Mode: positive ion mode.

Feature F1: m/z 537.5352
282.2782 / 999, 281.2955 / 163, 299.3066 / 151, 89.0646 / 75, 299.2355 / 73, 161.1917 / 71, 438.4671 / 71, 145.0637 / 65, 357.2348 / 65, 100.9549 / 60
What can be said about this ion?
[M+H]+ of C34H68N2O2; probably N-[2-(hexadecanoylamino)ethyl]hexadecanamide, CCCCCCCCCCCCCCCC(=O)NCCNC(=O)CCCCCCCCCCCCCCC or a near isomer. Retention time: 11.2 min.
Candidates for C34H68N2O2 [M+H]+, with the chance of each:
- N-[2-(hexadecanoylamino)ethyl]hexadecanamide, CCCCCCCCCCCCCCCC(=O)NCCNC(=O)CCCCCCCCCCCCCCC (70%)
- 2-hexyl-N-[2-(2-hexyldecanoylamino)ethyl]decanamide, CCCCCCCCC(CCCCCC)C(=O)NCCNC(=O)C(CCCCCC)CCCCCCCC (4%)
- none of these (26%)
Peaks:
- 281.2955: C18H37N2+
- 282.2782: C18H36NO+
- 299.3066: C18H39N2O+
- 438.4671: C29H60NO+ loss of C5H9NO

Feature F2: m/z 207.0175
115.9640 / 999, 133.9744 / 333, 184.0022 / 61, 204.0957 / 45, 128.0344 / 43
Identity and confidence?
Reads as inorganic or metal-containing ion. Retention time: 11.2 min.

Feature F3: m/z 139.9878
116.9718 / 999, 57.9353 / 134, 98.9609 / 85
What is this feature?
Reads as inorganic or metal-containing ion. Retention time: 11.2 min.

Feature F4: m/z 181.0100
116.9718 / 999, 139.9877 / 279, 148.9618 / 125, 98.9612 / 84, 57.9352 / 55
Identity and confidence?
Reads as inorganic or metal-containing ion. Retention time: 11.3 min.

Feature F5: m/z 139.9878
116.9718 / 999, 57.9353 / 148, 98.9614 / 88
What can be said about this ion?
Reads as inorganic or metal-containing ion. Retention time: 11.4 min.

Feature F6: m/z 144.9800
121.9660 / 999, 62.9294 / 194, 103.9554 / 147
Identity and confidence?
Reads as inorganic or metal-containing ion. Retention time: 11.4 min.

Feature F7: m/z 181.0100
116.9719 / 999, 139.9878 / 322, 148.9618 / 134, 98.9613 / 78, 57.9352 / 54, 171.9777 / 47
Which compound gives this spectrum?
Reads as inorganic or metal-containing ion. Retention time: 11.4 min.

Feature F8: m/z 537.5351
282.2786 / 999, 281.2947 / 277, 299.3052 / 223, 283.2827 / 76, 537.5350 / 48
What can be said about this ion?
[M+H]+ of C34H68N2O2; a weak lead is N-[2-(hexadecanoylamino)ethyl]hexadecanamide, CCCCCCCCCCCCCCCC(=O)NCCNC(=O)CCCCCCCCCCCCCCC or something close to it. Class: Fatty Acyls. Retention time: 11.5 min.
Candidates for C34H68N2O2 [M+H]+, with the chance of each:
- N-[2-(hexadecanoylamino)ethyl]hexadecanamide, CCCCCCCCCCCCCCCC(=O)NCCNC(=O)CCCCCCCCCCCCCCC (68%)
- none of these (32%)
Peaks:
- 281.2947: C18H37N2+
- 282.2786: C18H36NO+
- 299.3052: C18H39N2O+
- 537.5350: C34H69N2O2+ precursor

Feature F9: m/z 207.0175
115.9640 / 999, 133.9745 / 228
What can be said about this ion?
Reads as inorganic or metal-containing ion. Retention time: 11.6 min.

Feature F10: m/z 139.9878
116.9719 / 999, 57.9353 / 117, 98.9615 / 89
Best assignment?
Reads as inorganic or metal-containing ion. Retention time: 11.6 min.

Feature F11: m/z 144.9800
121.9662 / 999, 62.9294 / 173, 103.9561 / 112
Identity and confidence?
Reads as inorganic or metal-containing ion. This scan alone may not settle the call. Retention time: 11.6 min.

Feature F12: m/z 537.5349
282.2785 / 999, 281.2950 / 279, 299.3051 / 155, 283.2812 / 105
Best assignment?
[M+H]+ of C34H68N2O2; a weak lead is N-[2-(hexadecanoylamino)ethyl]hexadecanamide, CCCCCCCCCCCCCCCC(=O)NCCNC(=O)CCCCCCCCCCCCCCC or something close to it. Class: Fatty Acyls. Retention time: 11.7 min.
Candidates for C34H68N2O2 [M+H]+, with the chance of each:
- N-[2-(hexadecanoylamino)ethyl]hexadecanamide, CCCCCCCCCCCCCCCC(=O)NCCNC(=O)CCCCCCCCCCCCCCC (68%)
- none of these (32%)
Peaks:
- 281.2950: C18H37N2+
- 282.2785: C18H36NO+
- 299.3051: C18H39N2O+

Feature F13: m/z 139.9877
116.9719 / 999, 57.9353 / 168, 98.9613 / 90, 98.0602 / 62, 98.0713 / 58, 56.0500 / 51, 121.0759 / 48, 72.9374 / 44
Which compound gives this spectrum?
Reads as nickel adduct ion (NiC4H6N2+). Retention time: 11.8 min.

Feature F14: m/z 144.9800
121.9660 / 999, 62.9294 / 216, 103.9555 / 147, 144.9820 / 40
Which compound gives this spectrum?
Reads as inorganic or metal-containing ion. This scan alone may not settle the call. Retention time: 11.8 min.

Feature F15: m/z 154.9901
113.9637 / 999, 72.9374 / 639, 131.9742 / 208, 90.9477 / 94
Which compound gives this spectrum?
Reads as inorganic or metal-containing ion. Retention time: 11.9 min.

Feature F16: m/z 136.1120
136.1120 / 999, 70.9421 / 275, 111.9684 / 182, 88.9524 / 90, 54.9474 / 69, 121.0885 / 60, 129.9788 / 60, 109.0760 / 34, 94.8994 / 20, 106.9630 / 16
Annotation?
Tentative composition C9H14N+. Retention time: 12.0 min.

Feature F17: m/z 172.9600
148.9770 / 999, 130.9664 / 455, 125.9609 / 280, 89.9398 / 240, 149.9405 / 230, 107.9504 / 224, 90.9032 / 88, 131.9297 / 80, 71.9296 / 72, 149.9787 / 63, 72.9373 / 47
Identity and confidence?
Reads as inorganic or metal-containing ion. Retention time: 12.1 min.

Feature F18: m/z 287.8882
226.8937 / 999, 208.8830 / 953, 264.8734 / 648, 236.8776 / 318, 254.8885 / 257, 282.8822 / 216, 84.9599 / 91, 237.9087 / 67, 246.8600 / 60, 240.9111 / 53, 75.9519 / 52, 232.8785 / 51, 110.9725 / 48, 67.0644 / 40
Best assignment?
Reads as inorganic or metal-containing ion. Retention time: 12.1 min.

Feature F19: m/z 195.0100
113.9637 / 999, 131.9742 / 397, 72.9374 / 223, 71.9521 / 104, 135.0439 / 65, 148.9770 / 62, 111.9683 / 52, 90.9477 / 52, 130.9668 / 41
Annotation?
Reads as inorganic or metal-containing ion. Retention time: 12.1 min.

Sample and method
Sample origin: Rattus
Acquired on: Q Exactive
Study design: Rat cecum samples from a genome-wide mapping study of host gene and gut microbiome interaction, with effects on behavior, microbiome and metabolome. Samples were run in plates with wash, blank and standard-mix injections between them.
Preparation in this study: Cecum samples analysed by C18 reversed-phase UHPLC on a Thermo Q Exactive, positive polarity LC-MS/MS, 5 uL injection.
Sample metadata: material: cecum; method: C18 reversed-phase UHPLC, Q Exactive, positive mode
Dataset: SEED - Rat Cecum
